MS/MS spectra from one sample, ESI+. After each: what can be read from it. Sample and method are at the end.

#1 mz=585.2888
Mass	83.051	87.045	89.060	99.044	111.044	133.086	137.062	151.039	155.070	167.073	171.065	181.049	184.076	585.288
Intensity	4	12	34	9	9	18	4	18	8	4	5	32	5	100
annotation	-	C4H7O2+	C4H9O2+	C5H7O2+	C6H7O2+	C6H13O3+	-	C8H7O3+	C8H11O3+	-	C8H11O4+	C9H9O4+	-	C24H50KO13+ (precursor)
Best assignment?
Tentatively dodecaethylene glycol, OCCOCCOCCOCCOCCOCCOCCOCCOCCOCCOCCOCCO or a related isomer (C24H50O13, [M+K]+). Class: Organooxygen compounds. A better scan would help confirm this. Retention time: 148 s.
Chance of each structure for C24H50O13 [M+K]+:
dodecaethylene glycol, OCCOCCOCCOCCOCCOCCOCCOCCOCCOCCOCCOCCO 34%
other 66%

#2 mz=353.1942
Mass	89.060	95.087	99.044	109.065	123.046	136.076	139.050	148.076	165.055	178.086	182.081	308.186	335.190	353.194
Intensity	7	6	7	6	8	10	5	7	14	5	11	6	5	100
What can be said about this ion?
Fragments with one fitting formula: 139.050 C6H7N2O2+, 136.076 C8H10NO+, 109.065 C7H9O+, 99.044 C5H7O2+, 89.060 C4H9O2+. Possible markers: 136.076 (tyrosine immonium), 89.060 (polyethylene glycol unit). Retention time: 148 s.

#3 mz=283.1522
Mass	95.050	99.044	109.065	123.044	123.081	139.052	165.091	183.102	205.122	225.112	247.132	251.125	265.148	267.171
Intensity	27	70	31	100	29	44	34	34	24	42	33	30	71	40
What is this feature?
Mass differences fit CH4O to 251.125, 2 H2O to 247.132. Fragments with one fitting formula: 99.044 C5H7O2+. Retention time: 148 s.

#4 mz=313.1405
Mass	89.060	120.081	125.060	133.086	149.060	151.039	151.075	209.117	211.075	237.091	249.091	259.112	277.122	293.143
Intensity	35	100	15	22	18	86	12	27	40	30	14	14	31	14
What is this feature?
Likely metal adduct ion. Retention time: 148 s.

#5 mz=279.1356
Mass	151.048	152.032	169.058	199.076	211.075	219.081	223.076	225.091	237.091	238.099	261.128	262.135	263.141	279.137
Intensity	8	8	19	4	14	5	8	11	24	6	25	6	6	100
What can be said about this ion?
Unknown. Retention time: 149 s.

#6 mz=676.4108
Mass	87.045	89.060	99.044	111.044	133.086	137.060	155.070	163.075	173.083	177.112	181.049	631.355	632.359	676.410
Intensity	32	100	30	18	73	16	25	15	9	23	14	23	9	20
annotation	C4H7O2+	C4H9O2+	C5H7O2+	C6H7O2+	C6H13O3+	C8H9O2+	C8H11O3+	C10H11O2+	-	C8H17O4+	C9H9O4+	C28H55O15+ loss of C2H7N	-	C30H62NO15+ (precursor)
Annotation?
Ion formula probably C30H62NO15+. Retention time: 150 s.
Chance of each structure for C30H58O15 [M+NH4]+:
CCOCCOCCOCCOCCOCCOC1COC2C(OCCOCCOCCOCCOCCOCCO)COC12 (in silico) 12%
other 88%

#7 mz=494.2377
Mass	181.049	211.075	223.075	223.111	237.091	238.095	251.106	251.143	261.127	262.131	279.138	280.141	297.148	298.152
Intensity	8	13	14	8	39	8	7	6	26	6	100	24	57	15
annotation	C9H9O4+	C14H11O2+	C15H11O2+	-	C16H13O2+	-	-	C18H19O+	C19H17O+	-	-	-	C19H21O3+	-
What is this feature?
Ion formula C25H36NO9+; adduct and structure open. Retention time: 150 s.

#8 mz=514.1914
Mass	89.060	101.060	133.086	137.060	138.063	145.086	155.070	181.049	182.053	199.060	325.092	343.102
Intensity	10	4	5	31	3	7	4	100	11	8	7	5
annotation	C4H9O2+	C5H9O2+	C6H13O3+	C8H9O2+	-	C7H13O3+	-	C9H9O4+	-	C9H11O5+	C15H17O8+	C15H19O9+
Identity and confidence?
Tentatively COc1cc(CO)ccc1OC1OC(COC(=O)c2cc(OC)c(O)c(OC)c2)C(O)C(O)C1O or a related isomer (C23H28O12, [M+NH4]+). Class: Tannins. Retention time: 152 s.
Chance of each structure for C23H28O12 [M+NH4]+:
COc1cc(CO)ccc1OC1OC(COC(=O)c2cc(OC)c(O)c(OC)c2)C(O)C(O)C1O 57%
other 43%

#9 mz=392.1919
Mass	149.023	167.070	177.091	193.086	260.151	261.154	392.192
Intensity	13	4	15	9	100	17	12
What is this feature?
Reads as magnesium adduct ion (MgC16H33N2O5Cl+). Retention time: 153 s.

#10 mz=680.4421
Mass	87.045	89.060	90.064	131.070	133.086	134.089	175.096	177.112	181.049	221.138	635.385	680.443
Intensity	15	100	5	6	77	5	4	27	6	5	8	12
annotation	C4H7O2+	C4H9O2+	-	C6H11O3+	C6H13O3+	-	C8H15O4+	C8H17O4+	C9H9O4+	C10H21O5+	C28H59O15+ loss of C2H7N	C30H66NO15+ (precursor)
Identity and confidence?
Ion C30H66NO15+, likely [M+NH4]+ of C30H62O15; structure open. Class: Organooxygen compounds. Retention time: 154 s.
Chance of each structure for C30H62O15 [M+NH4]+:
CCOCCOCCOCCOCCOCCOCCOCCOCCOCCOCCOCCOCCOCCOCCO 43%
OCCOCCOCCOCCOCCOCCOCCCCOCCOCCOCCOCCOCCOCCOCCO 17%
other 40%

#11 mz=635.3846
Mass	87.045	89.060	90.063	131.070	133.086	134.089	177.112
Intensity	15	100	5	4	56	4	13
annotation	C4H7O2+	C4H9O2+ (*CCOCCO)	-	C6H11O3+	C6H13O3+ (*CCOCCOCCO)	-	C8H17O4+ (*CCOCCOCCOCCO)
Best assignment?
Likely HO-PEG14-OH, OCCOCCOCCOCCOCCOCCOCCOCCOCCOCCOCCOCCOCCOCCO (C28H58O15, [M+H]+). Class: Organooxygen compounds. Retention time: 154 s.
Chance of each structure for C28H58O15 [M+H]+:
HO-PEG14-OH, OCCOCCOCCOCCOCCOCCOCCOCCOCCOCCOCCOCCOCCOCCO 83%
other 17%

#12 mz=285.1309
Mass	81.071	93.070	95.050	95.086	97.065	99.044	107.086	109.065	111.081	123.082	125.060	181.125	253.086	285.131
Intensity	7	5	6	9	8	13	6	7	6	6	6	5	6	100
annotation	C6H9+	C7H9+	C6H7O+	C7H11+	C6H9O+	C5H7O2+	C8H11+	C7H9O+	C7H11O+	-	C7H9O2+	-	-	C12H22NaO6+ (precursor)
What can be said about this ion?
Ion formula probably C12H22NaO6+. A better scan would help confirm this. Retention time: 155 s.

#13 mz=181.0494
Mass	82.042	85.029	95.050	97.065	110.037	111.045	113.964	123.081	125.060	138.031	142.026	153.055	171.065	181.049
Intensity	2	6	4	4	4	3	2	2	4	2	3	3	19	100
annotation	-	C4H5O2+ loss of C5H4O2	C6H7O+ loss of C3H2O3	C6H9O+ loss of C3O3	C6H6O2+•	C6H7O2+ loss of C3H2O2	-	-	C7H9O2+ loss of C2O2	C7H6O3+•	C6H6O4+•	C8H9O3+ loss of CO	-	C9H9O4+ (precursor)
Best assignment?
[M+H-H2O]+ of C9H10O5; best candidate, uncertain: Syringic acid, COc1cc(C(=O)O)cc(OC)c1O. Retention time: 156 s.
Chance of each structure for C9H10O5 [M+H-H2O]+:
Syringic acid, COc1cc(C(=O)O)cc(OC)c1O 57%
3-Hydroxy-4,5-dimethoxybenzoic acid, COc1cc(C(=O)O)cc(O)c1OC 4%
other 39%

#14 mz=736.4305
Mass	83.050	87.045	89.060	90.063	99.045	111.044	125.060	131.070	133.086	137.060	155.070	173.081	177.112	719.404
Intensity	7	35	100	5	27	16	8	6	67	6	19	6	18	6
annotation	C5H7O+	C4H7O2+	C4H9O2+	-	C5H7O2+	C6H7O2+	C7H9O2+	C6H11O3+	C6H13O3+	C8H9O2+	C8H11O3+	C8H13O4+	C8H17O4+	-
Identity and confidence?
Ion C32H66NO17+, likely [M+NH4]+ of C32H62O17; structure open. Retention time: 157 s.
Chance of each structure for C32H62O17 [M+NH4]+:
OCCOCCOCCOCCOCCOCCOCCOC1COC2C(OCCOCCOCCOCCOCCOCCO)COC12 (in silico) 12%
other 88%

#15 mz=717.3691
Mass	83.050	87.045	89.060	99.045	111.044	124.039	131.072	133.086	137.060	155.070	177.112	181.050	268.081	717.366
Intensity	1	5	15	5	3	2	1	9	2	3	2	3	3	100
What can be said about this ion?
Fragments with one fitting formula: 155.070 C8H11O3+, 133.086 C6H13O3+, 124.039 C6H6NO2+, 111.044 C6H7O2+, 99.045 C5H7O2+, 89.060 C4H9O2+, 87.045 C4H7O2+. Possible markers: 133.086 (polyethylene glycol unit), 89.060 (polyethylene glycol unit). Retention time: 157 s.

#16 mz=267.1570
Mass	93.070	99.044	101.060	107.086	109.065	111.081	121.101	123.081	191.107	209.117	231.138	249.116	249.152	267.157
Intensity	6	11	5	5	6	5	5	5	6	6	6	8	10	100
annotation	C7H9+	C5H7O2+	C5H9O2+	C8H11+	C7H9O+	C7H11O+	C9H13+	C8H11O+	-	-	-	-	-	C13H24NaO4+ (precursor)
What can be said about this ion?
Ion C13H24NaO4+, likely [M+Na]+ of C13H24O4; structure open. This ion alone may not settle the call. Retention time: 157 s.

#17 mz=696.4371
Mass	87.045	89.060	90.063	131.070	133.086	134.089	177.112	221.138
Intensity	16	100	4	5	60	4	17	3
annotation	C4H7O2+	C4H9O2+ (*CCOCCO)	-	C6H11O3+	C6H13O3+ (*CCOCCOCCO)	-	C8H17O4+ (*CCOCCOCCOCCO)	-
What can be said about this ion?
Likely HO-PEG15-OH, OCCOCCOCCOCCOCCOCCOCCOCCOCCOCCOCCOCCOCCOCCOCCO (C30H62O16, [M+NH4]+). Class: Organooxygen compounds. Retention time: 158 s.
Chance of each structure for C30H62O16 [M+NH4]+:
HO-PEG15-OH, OCCOCCOCCOCCOCCOCCOCCOCCOCCOCCOCCOCCOCCOCCOCCO 89%
other 11%

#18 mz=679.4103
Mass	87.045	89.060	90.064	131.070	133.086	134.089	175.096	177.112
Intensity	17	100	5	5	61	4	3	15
annotation	C4H7O2+	C4H9O2+ (*CCOCCO)	-	C6H11O3+	C6H13O3+ (*CCOCCOCCO)	-	-	C8H17O4+ (*CCOCCOCCOCCO)
What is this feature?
Likely HO-PEG15-OH, OCCOCCOCCOCCOCCOCCOCCOCCOCCOCCOCCOCCOCCOCCOCCO (C30H62O16, [M+H]+). Class: Organooxygen compounds. Retention time: 158 s.
Chance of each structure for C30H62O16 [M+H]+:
HO-PEG15-OH, OCCOCCOCCOCCOCCOCCOCCOCCOCCOCCOCCOCCOCCOCCOCCO 86%
other 14%

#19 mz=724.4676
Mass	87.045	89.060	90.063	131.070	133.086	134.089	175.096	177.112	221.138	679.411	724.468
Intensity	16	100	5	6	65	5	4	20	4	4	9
annotation	C4H7O2+	C4H9O2+	-	C6H11O3+	C6H13O3+	-	C8H15O4+	C8H17O4+	-	-	C32H70NO16+ (precursor)
Annotation?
Ion formula probably C32H70NO16+. Retention time: 158 s.
Chance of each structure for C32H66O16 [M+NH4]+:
OCCOCCOCCOCCOCCOCCOCCOCCCCOCCOCCOCCOCCOCCOCCOCCO (in silico) 11%
CCOCCOCCOCCOCCOCCOCCOCCOCCOCCOCCOCCOCCOCCOCCOCCO 4%
other 85%

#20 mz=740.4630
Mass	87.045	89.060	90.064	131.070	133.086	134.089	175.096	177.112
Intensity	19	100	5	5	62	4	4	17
annotation	C4H7O2+	C4H9O2+ (*CCOCCO)	-	C6H11O3+	C6H13O3+ (*CCOCCOCCO)	-	-	C8H17O4+ (*CCOCCOCCOCCO)
What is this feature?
Likely HO-PEG16-OH, OCCOCCOCCOCCOCCOCCOCCOCCOCCOCCOCCOCCOCCOCCOCCOCCO (C32H66O17, [M+NH4]+). Class: Organooxygen compounds. Retention time: 160 s.
Chance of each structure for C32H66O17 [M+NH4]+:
HO-PEG16-OH, OCCOCCOCCOCCOCCOCCOCCOCCOCCOCCOCCOCCOCCOCCOCCOCCO 84%
other 16%

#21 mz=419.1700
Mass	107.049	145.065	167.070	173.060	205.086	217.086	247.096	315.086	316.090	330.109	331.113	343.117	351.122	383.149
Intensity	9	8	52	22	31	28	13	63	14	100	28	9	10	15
annotation	C7H7O+	C10H9O+	C9H11O3+	C11H9O2+	C12H13O3+	C13H13O3+	C14H15O4+	C17H15O6+	-	C18H18O6+•	-	C19H19O6+ loss of C3H8O2	C21H19O5+ loss of CH8O3	C22H23O6+ loss of 2 H2O
Best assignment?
[M+H]+ of C22H26O8; probably syringaresinol, COc1cc(C2OCC3C(c4cc(OC)c(O)c(OC)c4)OCC23)cc(OC)c1O or a near isomer. Retention time: 161 s.
Chance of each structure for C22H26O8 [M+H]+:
syringaresinol, COc1cc(C2OCC3C(c4cc(OC)c(O)c(OC)c4)OCC23)cc(OC)c1O 44%
other 56%

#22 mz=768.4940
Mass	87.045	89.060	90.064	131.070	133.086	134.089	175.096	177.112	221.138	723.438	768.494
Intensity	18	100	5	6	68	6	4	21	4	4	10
annotation	C4H7O2+	C4H9O2+	-	C6H11O3+	C6H13O3+	-	C8H15O4+	C8H17O4+	-	C32H67O17+ loss of C2H7N	C34H74NO17+ (precursor)
Annotation?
Ion C34H74NO17+, likely [M+NH4]+ of C34H70O17; structure open. Class: Organooxygen compounds. Retention time: 161 s.
Chance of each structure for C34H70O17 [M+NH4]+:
CCC(CO)(COCCOCCOCCOCCOCCOCCOCCO)COCCOCCOCCOCCOCCOCCOCCO (in silico) 7%
CCC(COCCOCCOCCOCCO)(COCCOCCOCCOCCOCCO)COCCOCCOCCOCCOCCO (in silico) 4%
other 89%

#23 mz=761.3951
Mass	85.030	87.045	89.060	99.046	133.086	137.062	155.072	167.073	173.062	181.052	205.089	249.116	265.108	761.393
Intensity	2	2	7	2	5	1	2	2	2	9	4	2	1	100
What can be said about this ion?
Fragments with one fitting formula: 133.086 C6H13O3+, 89.060 C4H9O2+. Possible markers: 133.086 (polyethylene glycol unit), 89.060 (polyethylene glycol unit). Retention time: 162 s.

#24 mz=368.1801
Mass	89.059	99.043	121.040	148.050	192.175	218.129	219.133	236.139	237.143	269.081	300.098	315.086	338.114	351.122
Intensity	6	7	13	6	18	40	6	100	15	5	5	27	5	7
annotation	C4H9O2+	C5H7O2+	C6H5N2O+	C7H6N3O+	C13H22N+	C12H16N3O+	-	C12H18N3O2+	-	-	-	-	-	-
Identity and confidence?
Ion C17H26N3O6+, likely [M+H]+ of C17H25N3O6; structure open. Retention time: 162 s.
Chance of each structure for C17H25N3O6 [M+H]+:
CCCCCC(O)c1cnc2ccn(C3OC(CO)C(O)C3O)c(=O)n12 (in silico) 16%
CCCC(=O)CC(C)=Cc1cn(C2OC(CO)C(O)C2O)c(=O)nc1N 5%
other 79%

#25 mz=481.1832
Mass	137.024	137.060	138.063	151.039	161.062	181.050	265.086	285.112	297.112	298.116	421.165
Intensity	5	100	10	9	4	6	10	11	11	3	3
annotation	C7H5O3+	C8H9O2+	-	C8H7O3+	-	C9H9O4+	C17H13O3+	C17H17O4+	C18H17O4+	-	-
What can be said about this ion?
Ion C27H29O8+, likely [M+H]+ of C27H28O8; structure open. Retention time: 162 s.

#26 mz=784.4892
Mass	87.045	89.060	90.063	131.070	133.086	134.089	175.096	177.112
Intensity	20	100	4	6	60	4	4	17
annotation	C4H7O2+	C4H9O2+ (*CCOCCO)	-	C6H11O3+	C6H13O3+ (*CCOCCOCCO)	-	-	C8H17O4+ (*CCOCCOCCOCCO)
What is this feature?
Likely HO-PEG17-OH, OCCOCCOCCOCCOCCOCCOCCOCCOCCOCCOCCOCCOCCOCCOCCOCCOCCO (C34H70O18, [M+NH4]+). Class: Organooxygen compounds. Retention time: 163 s.
Chance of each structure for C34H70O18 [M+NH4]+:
HO-PEG17-OH, OCCOCCOCCOCCOCCOCCOCCOCCOCCOCCOCCOCCOCCOCCOCCOCCOCCO 87%
other 13%

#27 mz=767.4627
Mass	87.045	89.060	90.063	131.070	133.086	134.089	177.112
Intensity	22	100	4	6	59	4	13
annotation	C4H7O2+	C4H9O2+ (*CCOCCO)	-	C6H11O3+	C6H13O3+ (*CCOCCOCCO)	-	C8H17O4+ (*CCOCCOCCOCCO)
Annotation?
Likely HO-PEG17-OH, OCCOCCOCCOCCOCCOCCOCCOCCOCCOCCOCCOCCOCCOCCOCCOCCOCCO (C34H70O18, [M+H]+). Class: Organooxygen compounds. Retention time: 164 s.
Chance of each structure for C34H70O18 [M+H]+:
HO-PEG17-OH, OCCOCCOCCOCCOCCOCCOCCOCCOCCOCCOCCOCCOCCOCCOCCOCCOCCO 80%
other 20%

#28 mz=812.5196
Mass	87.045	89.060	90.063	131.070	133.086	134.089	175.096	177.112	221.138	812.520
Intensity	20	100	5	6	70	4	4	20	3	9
annotation	C4H7O2+	C4H9O2+	-	C6H11O3+	C6H13O3+	-	C8H15O4+	C8H17O4+	-	C36H78NO18+ (precursor)
What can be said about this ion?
Ion C36H78NO18+, likely [M+NH4]+ of C36H74O18; structure open. Class: Organooxygen compounds. Retention time: 164 s.
Chance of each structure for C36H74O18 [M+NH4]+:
CCC(COCCOCCOCCOCCOCCO)(COCCOCCOCCOCCOCCO)COCCOCCOCCOCCOCCO 30%
CCC(COCCOCCOCCOCCO)(COCCOCCOCCOCCO)COCCOCCOCCOCCOCCOCCOCCO (in silico) 5%
CCC(CO)(COCCOCCOCCOCCOCCOCCOCCO)COCCOCCOCCOCCOCCOCCOCCOCCO (in silico) 4%
other 61%

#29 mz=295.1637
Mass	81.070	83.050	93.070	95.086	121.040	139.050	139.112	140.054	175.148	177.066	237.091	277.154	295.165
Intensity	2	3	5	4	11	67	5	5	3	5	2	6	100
annotation	-	-	C7H9+	C7H11+	C6H5N2O+	C6H7N2O2+	C9H15O+	-	C13H19+	C9H9N2O2+	-	C15H21N2O3+ loss of H2O	C15H23N2O4+ (precursor)
What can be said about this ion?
Ion C15H23N2O4+, likely [M+H]+ of C15H22N2O4; structure open. Retention time: 164 s.

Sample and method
Listed for the study as a whole: Homo sapiens, environmental samples
Acquired on: Orbitrap (Q-Exactive)
Preparation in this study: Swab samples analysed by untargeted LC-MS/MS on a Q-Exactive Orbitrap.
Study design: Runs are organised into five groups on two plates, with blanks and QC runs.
Material: swab
